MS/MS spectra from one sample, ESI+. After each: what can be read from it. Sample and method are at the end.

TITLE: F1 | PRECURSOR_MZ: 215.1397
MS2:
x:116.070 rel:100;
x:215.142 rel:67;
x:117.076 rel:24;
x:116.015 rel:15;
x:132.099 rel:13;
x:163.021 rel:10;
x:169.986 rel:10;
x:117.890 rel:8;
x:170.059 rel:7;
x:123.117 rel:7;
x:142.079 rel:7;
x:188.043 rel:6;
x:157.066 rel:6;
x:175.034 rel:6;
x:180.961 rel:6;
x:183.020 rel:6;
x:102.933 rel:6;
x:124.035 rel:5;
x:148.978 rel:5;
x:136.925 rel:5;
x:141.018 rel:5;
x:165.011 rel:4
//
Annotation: Likely formula C10H18N2O3 ([M+H]+, ion C10H19N2O3+). A better scan would help confirm this. RT = 0.6 min.
Ranked candidates for C10H18N2O3 [M+H]+: 0.11 Valylproline, CC(C)C(N)C(=O)N1CCCC1C(=O)O | 0.89 something else

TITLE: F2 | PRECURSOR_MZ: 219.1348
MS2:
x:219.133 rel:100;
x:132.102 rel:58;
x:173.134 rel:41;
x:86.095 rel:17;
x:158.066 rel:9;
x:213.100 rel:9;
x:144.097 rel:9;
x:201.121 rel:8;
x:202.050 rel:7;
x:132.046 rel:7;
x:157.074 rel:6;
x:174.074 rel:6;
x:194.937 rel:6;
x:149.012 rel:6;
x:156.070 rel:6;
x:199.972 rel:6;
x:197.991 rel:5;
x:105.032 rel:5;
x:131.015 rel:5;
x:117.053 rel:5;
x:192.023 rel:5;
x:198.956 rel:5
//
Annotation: Likely formula C9H18N2O4 ([M+H]+, ion C9H19N2O4+). RT = 0.6 min

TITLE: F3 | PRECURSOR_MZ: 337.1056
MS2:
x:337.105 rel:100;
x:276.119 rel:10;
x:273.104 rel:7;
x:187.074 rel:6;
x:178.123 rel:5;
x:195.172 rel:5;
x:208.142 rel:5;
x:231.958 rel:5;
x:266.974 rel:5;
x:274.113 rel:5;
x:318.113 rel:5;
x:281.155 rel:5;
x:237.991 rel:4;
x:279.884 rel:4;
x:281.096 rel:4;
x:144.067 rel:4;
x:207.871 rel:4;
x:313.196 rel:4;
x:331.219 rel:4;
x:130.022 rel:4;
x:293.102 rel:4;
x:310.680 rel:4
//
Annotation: Ion formula probably C18H18NaO5+. Another ion of the same compound would help confirm this. RT = 0.6 min

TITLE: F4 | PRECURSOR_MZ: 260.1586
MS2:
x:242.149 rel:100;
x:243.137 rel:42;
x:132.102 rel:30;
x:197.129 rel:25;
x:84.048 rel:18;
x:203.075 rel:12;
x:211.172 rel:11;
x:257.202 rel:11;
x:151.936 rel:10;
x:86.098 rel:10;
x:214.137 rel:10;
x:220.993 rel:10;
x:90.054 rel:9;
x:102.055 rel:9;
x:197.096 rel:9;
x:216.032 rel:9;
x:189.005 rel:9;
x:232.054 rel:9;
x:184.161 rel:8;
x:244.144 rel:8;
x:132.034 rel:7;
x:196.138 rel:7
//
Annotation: Precursor loses H2O to 242.149. Likely formula C11H21N3O4 ([M+H]+, ion C11H22N3O4+). A better scan would help confirm this. RT = 0.6 min

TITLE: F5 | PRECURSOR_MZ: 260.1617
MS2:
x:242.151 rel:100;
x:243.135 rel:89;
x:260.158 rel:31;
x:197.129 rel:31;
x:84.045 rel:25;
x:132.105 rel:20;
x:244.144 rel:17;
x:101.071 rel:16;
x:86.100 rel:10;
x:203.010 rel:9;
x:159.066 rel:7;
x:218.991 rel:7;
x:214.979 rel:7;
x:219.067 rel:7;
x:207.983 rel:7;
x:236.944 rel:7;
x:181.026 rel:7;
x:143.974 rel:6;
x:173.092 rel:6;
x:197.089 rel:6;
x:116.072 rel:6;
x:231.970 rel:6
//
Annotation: Precursor loses NH3 to 243.135, H2O to 242.151. Peaks explained: 243.135 C11H19N2O4+, 242.151 C11H20N3O3+. Likely formula C11H21N3O4 ([M+H]+, ion C11H22N3O4+). Class: Carboxylic acids and derivatives. RT = 0.6 min.
Ranked candidates: 0.07 Gln-Leu, CC(C)CC(NC(=O)C(N)CCC(N)=O)C(=O)O as [M+H]+ | 0.03 Pyroglutamylleucine, CC(C)CC(NC(=O)C1CCC(=O)N1)C(=O)O as [M+NH4]+ | 0.90 something else

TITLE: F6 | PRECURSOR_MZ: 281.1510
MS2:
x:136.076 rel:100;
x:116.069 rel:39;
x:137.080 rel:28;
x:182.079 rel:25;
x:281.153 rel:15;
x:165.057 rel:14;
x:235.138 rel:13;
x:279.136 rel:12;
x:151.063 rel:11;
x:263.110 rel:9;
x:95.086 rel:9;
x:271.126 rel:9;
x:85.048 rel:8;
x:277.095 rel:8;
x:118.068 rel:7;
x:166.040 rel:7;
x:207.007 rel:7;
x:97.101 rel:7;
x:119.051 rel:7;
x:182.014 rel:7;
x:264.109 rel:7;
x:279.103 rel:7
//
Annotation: Likely formula C14H20N2O4 ([M+H]+, ion C14H21N2O4+). A better scan would help confirm this. RT = 0.7 min.
Ranked candidates for C14H20N2O4 [M+H]+: 0.10 Tyrosyl-Valine, CC(C)C(NC(=O)C(N)Cc1ccc(O)cc1)C(=O)O | 0.04 CCCC(NC(=O)C(N)Cc1ccc(O)cc1)C(=O)O (in silico) | 0.86 something else

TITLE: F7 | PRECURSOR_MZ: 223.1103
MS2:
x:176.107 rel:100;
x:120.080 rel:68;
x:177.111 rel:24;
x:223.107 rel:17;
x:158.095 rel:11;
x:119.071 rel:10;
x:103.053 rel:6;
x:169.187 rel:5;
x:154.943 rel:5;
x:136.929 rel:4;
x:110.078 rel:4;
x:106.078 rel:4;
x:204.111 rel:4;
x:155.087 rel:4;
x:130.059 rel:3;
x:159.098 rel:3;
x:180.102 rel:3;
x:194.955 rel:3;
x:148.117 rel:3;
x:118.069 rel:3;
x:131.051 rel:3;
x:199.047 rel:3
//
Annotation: Likely formula C11H14N2O3 ([M+H]+, ion C11H15N2O3+). RT = 0.7 min

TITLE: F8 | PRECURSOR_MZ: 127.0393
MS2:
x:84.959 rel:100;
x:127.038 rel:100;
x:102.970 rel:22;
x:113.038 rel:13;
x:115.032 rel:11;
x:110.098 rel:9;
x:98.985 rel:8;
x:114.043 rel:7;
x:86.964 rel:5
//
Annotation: Ion formula probably C6H7O3+. A better scan would help confirm this. Some main peaks are unassigned, so the spectrum may be mixed. RT = 0.7 min

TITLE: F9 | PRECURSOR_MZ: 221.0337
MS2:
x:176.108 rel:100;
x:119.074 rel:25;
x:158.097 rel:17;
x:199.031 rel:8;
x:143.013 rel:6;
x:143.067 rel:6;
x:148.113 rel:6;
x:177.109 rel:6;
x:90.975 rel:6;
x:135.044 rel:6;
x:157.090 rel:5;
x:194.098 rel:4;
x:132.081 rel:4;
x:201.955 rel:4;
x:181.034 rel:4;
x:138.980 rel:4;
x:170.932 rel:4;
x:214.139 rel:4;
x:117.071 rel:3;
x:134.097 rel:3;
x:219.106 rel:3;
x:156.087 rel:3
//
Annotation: No confident formula. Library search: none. RT = 0.7 min

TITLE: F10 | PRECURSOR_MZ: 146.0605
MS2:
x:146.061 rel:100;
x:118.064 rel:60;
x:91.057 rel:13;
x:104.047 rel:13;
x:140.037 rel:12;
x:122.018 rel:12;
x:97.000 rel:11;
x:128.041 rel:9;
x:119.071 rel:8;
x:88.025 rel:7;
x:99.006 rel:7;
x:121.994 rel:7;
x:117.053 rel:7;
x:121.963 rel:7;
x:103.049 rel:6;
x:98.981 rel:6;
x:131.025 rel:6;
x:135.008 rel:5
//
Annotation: Ion formula C9H8NO+; adduct and structure open. RT = 0.9 min

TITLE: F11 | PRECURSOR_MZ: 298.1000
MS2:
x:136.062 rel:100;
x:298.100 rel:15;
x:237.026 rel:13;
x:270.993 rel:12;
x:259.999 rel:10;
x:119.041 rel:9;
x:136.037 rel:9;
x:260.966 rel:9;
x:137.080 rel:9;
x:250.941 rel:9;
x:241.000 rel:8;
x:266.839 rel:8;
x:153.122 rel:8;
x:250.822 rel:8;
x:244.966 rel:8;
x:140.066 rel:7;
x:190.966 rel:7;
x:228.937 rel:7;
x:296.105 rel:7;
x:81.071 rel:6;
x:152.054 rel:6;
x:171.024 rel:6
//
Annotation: [M+H]+ of C11H15N5O3S; best candidate, uncertain: 5'-methylthioadenosine, CSCC1OC(n2cnc3c(N)ncnc32)C(O)C1O. A better scan would help confirm this. RT = 1.0 min.
Ranked candidates for C11H15N5O3S [M+H]+: 0.52 5'-methylthioadenosine, CSCC1OC(n2cnc3c(N)ncnc32)C(O)C1O | 0.12 CSC1C(O)C(CO)OC1n1cnc2c(N)ncnc21 | 0.05 CC1(n2cnc3c(N)ncnc32)OC(CO)C(O)C1S | 0.31 something else

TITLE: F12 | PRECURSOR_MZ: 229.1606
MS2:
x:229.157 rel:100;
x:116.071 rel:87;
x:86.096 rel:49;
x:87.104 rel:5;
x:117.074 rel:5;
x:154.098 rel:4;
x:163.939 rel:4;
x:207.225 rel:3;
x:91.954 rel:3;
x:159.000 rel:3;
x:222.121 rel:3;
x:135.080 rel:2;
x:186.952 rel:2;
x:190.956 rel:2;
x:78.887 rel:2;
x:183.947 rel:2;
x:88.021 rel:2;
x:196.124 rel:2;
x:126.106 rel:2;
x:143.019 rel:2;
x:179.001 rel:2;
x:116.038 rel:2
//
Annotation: Fragments with one fitting formula: 86.096 C5H12N+. No confident formula. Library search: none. RT = 1.1 min

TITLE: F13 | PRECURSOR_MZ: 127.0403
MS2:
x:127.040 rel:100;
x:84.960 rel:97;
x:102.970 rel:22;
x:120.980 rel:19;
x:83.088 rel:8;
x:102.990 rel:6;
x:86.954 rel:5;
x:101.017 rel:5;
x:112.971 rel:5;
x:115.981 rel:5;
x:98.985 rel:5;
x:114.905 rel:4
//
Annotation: Ion formula probably C6H7O3+. A better scan would help confirm this. Some main peaks are unassigned, so the spectrum may be mixed. RT = 1.2 min

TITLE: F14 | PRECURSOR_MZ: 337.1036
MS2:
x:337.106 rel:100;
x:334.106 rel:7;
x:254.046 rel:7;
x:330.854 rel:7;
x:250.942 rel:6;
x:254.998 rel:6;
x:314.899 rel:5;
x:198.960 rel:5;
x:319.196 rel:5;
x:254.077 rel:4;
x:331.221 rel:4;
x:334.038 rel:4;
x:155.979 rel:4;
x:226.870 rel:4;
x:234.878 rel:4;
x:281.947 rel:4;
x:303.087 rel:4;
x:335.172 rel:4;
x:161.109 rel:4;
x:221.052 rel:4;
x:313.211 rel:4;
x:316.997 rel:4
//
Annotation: Ion formula probably C18H18NaO5+. Another ion of the same compound would help confirm this. RT = 1.3 min

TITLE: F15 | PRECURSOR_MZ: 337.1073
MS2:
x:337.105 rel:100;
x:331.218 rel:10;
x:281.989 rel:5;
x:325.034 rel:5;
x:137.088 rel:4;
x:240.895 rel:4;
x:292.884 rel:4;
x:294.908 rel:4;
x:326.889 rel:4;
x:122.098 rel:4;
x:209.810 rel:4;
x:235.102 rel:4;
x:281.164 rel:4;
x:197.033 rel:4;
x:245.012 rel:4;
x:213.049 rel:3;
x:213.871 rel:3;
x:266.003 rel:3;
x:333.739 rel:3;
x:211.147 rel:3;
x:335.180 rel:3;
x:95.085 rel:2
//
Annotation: Ion formula C18H18NaO5+; adduct and structure open. Another ion of the same compound would help confirm this. RT = 1.4 min

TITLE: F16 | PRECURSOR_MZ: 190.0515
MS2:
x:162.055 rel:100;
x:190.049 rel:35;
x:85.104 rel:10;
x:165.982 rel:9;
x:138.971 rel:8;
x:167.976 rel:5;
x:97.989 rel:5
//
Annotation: Likely formula C10H7NO3 ([M+H]+, ion C10H8NO3+). RT = 1.4 min.
Ranked candidates for C10H7NO3 [M+H]+: 0.49 Kynurenic acid, O=C(O)c1cc(=O)c2ccccc2[nH]1 | 0.51 something else

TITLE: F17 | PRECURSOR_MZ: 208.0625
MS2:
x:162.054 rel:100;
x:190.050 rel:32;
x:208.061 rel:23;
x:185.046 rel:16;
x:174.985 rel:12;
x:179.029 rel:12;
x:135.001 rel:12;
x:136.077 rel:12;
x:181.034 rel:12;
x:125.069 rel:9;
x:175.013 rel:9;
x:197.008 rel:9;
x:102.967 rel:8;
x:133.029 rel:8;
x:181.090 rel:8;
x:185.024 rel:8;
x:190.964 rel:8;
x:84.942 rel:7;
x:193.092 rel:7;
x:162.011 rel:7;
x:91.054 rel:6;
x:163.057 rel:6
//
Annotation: Ion formula C10H10NO4+; adduct and structure open. A better scan would help confirm this. RT = 1.5 min

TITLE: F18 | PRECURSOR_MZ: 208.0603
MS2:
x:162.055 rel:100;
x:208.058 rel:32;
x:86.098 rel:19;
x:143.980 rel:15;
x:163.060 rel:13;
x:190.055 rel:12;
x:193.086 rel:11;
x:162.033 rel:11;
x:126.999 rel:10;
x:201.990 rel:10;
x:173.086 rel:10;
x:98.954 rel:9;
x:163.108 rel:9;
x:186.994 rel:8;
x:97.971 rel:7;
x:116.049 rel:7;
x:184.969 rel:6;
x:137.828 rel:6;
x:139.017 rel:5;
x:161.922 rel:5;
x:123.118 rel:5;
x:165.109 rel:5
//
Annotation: Precursor loses CH2O2 to 162.055. Ion formula probably C10H10NO4+. RT = 1.5 min

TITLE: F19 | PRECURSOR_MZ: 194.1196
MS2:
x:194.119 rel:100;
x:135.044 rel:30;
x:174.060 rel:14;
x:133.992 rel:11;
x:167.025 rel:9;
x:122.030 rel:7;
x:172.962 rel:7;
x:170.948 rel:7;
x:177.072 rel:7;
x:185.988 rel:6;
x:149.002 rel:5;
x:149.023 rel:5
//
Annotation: Ion formula C11H16NO2+; adduct and structure open. A better scan would help confirm this. RT = 1.7 min

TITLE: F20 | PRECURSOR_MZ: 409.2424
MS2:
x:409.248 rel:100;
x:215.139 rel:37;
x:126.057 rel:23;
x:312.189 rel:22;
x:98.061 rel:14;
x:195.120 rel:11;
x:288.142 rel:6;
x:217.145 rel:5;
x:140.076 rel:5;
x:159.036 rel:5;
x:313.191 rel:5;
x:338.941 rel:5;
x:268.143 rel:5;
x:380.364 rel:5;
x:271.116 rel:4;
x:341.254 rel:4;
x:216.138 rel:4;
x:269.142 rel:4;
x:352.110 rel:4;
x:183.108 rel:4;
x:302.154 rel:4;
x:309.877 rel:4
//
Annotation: Likely formula C20H32N4O5 ([M+H]+, ion C20H33N4O5+). Class: Polypeptides. A better scan would help confirm this. RT = 1.7 min.
Ranked candidates for C20H32N4O5 [M+H]+: 0.21 CC(C)C(NC(=O)C1CCCN1C(=O)C1CCCN1C(=O)C1CCCN1)C(=O)O (in silico) | 0.79 something else

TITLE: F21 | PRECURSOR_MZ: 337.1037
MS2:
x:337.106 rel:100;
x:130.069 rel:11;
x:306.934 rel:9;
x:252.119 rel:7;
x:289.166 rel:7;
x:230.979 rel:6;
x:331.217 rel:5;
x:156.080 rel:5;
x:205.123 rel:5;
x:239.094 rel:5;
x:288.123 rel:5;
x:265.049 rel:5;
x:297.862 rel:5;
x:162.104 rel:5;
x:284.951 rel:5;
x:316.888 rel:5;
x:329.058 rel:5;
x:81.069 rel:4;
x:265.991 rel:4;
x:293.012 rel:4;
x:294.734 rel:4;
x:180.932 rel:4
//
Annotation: Ion formula probably C19H17N2O2S+. A better scan would help confirm this. RT = 1.7 min

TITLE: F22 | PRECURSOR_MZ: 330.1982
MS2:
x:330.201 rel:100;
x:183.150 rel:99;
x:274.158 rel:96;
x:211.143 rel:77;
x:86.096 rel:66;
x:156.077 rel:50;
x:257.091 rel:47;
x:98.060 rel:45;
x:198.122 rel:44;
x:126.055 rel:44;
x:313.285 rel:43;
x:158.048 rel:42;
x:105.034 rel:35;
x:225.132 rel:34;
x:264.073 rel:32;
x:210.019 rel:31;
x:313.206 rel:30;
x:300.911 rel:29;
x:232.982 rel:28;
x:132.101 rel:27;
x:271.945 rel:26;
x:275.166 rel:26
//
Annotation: Fragments with one fitting formula: 86.096 C5H12N+. No confident formula. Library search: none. RT = 1.9 min

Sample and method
Organism: Homo sapiens
Acquired on: impact
This injection: material: feces; time: day 0; extract: ethanol-water (9:1); method: C18 reverse phase, ESI positive, Maxis Impact HD; clinical group: healthy
Study: Malawi Legume Study
